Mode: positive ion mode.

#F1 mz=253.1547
m/z 56.0499 [52] [C3H6N+] 61.0401 [579] 67.0546 [981] [C5H7+] 70.0653 [54] [C4H8N+] 71.0130 [88] [C3H3O2+] 79.0544 [72] [C6H7+] 81.0700 [219] [C6H9+] 84.0810 [54] [C5H10N+] 85.0397 [139] [C3H5N2O+] 86.0964 [51] [C5H12N+] 91.0543 [99] [C7H7+] 93.0699 [68] [C7H9+] 95.0856 [74] [C7H11+] 97.0284 [222] [C5H5O2+] 105.0698 [88] [C8H9+] 109.0650 [52] [C7H9O+] 109.1012 [594] [C8H13+] 110.0711 [57] 119.0854 [76] [C9H11+] 123.1164 [60] [C9H15+] 133.0644 [56] [C9H9O+] 133.1013 [53] [C10H13+] 147.1168 [64] [C11H15+] 156.0765 [48] 175.1110 [60] [C12H15O+ (loss of CH6N2O2)] 192.1380 [47] [C12H18NO+ (loss of CH3NO2)] 193.1227 [97] [C12H17O2+ (loss of CH4N2O)] 253.1547 [999] [precursor]
Interpretation: Ion formula probably C13H21N2O3+. Estimated probability 0.55. Retention time: 3.5 min.

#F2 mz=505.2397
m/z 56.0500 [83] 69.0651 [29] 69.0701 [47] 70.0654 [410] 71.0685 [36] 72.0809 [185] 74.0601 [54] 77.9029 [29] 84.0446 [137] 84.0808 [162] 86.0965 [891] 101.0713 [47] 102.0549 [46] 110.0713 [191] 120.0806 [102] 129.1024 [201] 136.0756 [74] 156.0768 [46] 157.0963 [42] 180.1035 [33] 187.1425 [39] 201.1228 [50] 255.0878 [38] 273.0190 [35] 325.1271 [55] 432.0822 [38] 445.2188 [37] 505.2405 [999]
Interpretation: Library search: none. Formula: undetermined. Fragments with one fitting formula: 156.0768 C6H10N3O2+, 136.0756 C8H10NO+, 129.1024 C6H13N2O+, 120.0806 C8H10N+, 110.0713 C5H8N3+, 102.0549 C4H8NO2+, 101.0713 C4H9N2O+, 86.0965 C5H12N+, 84.0808 C5H10N+, 84.0446 C4H6NO+, 74.0601 C3H8NO+, 72.0809 C4H10N+, 70.0654 C4H8N+, 69.0701 C5H9+, 56.0500 C3H6N+. Retention time: 3.5 min.

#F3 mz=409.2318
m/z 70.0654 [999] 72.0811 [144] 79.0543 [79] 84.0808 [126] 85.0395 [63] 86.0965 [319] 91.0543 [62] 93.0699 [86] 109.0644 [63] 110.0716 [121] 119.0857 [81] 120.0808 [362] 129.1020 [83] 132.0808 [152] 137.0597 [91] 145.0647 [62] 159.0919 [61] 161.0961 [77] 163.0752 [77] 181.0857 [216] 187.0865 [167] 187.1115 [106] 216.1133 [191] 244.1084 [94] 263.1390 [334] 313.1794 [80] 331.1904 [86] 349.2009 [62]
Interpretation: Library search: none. Formula candidates: C21H33N2O6+ 0.08. Fragments with one fitting formula: 159.0919 C10H11N2+, 132.0808 C9H10N+, 129.1020 C6H13N2O+, 120.0808 C8H10N+, 119.0857 C9H11+, 110.0716 C5H8N3+, 109.0644 C7H9O+, 93.0699 C7H9+, 91.0543 C7H7+, 86.0965 C5H12N+, 85.0395 C3H5N2O+, 84.0808 C5H10N+, 79.0543 C6H7+, 72.0811 C4H10N+, 70.0654 C4H8N+. Retention time: 3.5 min.

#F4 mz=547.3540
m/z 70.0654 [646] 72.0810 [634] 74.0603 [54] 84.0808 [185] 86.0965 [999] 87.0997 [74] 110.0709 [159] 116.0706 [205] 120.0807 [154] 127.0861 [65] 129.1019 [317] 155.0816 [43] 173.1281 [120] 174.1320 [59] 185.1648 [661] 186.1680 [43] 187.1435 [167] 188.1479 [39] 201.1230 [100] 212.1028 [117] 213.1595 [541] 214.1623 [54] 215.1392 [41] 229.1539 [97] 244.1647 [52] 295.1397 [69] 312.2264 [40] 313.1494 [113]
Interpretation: C25H48N5O8+; most likely C25H47N5O8 as [M+H]+. No structure assigned. What was isolated is the M+1 isotope of that ion. Estimated probability 0.74. Retention time: 3.5 min.

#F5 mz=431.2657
m/z 70.0654 [88] [C4H8N+] 72.0810 [39] 84.0807 [35] 86.0965 [999] [C5H12N+] 110.0711 [33] 120.0806 [31] 129.1019 [45] [C6H13N2O+] 159.0916 [93] [C10H11N2+] 170.0596 [39] 188.0704 [230] [C11H10NO2+] 199.1802 [365] [C11H23N2O+] 205.0973 [115] [C11H13N2O2+] 227.1752 [111] [C12H23N2O2+] 249.0736 [37] 371.1826 [176] [C20H25N3O4+•] 413.1925 [66]
Interpretation: C23H35N4O4+; most likely C23H34N4O4 as [M+H]+. No structure assigned. Class: Polypeptides. Estimated probability 0.96. Retention time: 3.5 min.
Structure candidates for C23H34N4O4 [M+H]+, most likely first: CC(C)CC(N)C(=O)NC(CC(C)C)C(=O)NC(Cc1c[nH]c2ccccc12)C(=O)O 0.17; CCC(C)C(N)C(=O)NC(CC(C)C)C(=O)NC(Cc1c[nH]c2ccccc12)C(=O)O 0.12; CCC(C)C(NC(=O)C(N)CC(C)C)C(=O)NC(Cc1c[nH]c2ccccc12)C(=O)O 0.10; CCC(C)C(N)C(=O)NC(C(=O)NC(Cc1c[nH]c2ccccc12)C(=O)O)C(C)CC 0.08; something else 0.53

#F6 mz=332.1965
m/z 69.0702 [38] 86.0965 [414] [C5H12N+] 132.0806 [38] 141.1023 [36] 159.0916 [52] [C10H11N2+] 160.0755 [199] [C10H10NO+] 202.0860 [999] [C12H12NO2+] 219.1127 [547] [C12H15N2O2+] 332.1941 [80] [precursor]
Interpretation: [M+H]+ of C18H25N3O3; a weak lead is COC(=O)C(Cc1c[nH]c2ccccc12)NC(=O)C(N)CC(C)C or something close to it. Class: Carboxylic acids and derivatives. Estimated probability 0.61. Retention time: 3.5 min.
Structure candidates for C18H25N3O3 [M+H]+, most likely first: COC(=O)C(Cc1c[nH]c2ccccc12)NC(=O)C(N)CC(C)C 0.61; CCC(C)C(N)C(=O)NC(Cc1c[nH]c2ccccc12)C(=O)OC 0.18; something else 0.21

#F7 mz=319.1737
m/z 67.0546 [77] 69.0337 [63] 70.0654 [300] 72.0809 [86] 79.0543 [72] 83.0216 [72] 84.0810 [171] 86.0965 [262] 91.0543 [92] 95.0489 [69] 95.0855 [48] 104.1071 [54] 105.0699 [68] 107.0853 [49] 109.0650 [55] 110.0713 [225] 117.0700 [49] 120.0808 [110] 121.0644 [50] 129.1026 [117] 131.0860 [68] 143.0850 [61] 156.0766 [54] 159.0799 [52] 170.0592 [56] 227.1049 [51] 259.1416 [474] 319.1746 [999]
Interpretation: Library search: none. Formula: undetermined. Fragments with one fitting formula: 156.0766 C6H10N3O2+, 143.0850 C11H11+, 131.0860 C10H11+, 129.1026 C6H13N2O+, 121.0644 C8H9O+, 120.0808 C8H10N+, 117.0700 C9H9+, 110.0713 C5H8N3+, 109.0650 C7H9O+, 107.0853 C8H11+, 105.0699 C8H9+, 104.1071 C5H14NO+, 95.0855 C7H11+, 95.0489 C6H7O+, 91.0543 C7H7+, 86.0965 C5H12N+, 84.0810 C5H10N+, 79.0543 C6H7+, 72.0809 C4H10N+, 70.0654 C4H8N+, 69.0337 C4H5O+, 67.0546 C5H7+. Retention time: 3.5 min.

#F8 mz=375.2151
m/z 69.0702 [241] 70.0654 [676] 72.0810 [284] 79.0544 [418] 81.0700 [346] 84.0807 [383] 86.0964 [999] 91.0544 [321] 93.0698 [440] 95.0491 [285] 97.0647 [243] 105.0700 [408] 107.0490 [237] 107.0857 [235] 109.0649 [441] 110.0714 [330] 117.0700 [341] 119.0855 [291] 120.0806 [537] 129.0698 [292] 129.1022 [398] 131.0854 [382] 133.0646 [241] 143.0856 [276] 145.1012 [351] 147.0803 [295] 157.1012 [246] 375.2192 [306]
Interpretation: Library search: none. Formula candidates: C18H27N6O3+ 0.35. Fragments with one fitting formula: 157.1012 C12H13+, 145.1012 C11H13+, 143.0856 C11H11+, 131.0854 C10H11+, 129.1022 C6H13N2O+, 129.0698 C10H9+, 120.0806 C8H10N+, 119.0855 C9H11+, 117.0700 C9H9+, 110.0714 C5H8N3+, 109.0649 C7H9O+, 107.0857 C8H11+, 107.0490 C7H7O+, 105.0700 C8H9+, 97.0647 C6H9O+, 95.0491 C6H7O+, 93.0698 C7H9+, 91.0544 C7H7+, 86.0964 C5H12N+, 84.0807 C5H10N+, 81.0700 C6H9+, 79.0544 C6H7+, 72.0810 C4H10N+, 70.0654 C4H8N+, 69.0702 C5H9+. Retention time: 3.5 min.

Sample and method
Source given for the study: environmental samples
Instrument: Q Exactive
Study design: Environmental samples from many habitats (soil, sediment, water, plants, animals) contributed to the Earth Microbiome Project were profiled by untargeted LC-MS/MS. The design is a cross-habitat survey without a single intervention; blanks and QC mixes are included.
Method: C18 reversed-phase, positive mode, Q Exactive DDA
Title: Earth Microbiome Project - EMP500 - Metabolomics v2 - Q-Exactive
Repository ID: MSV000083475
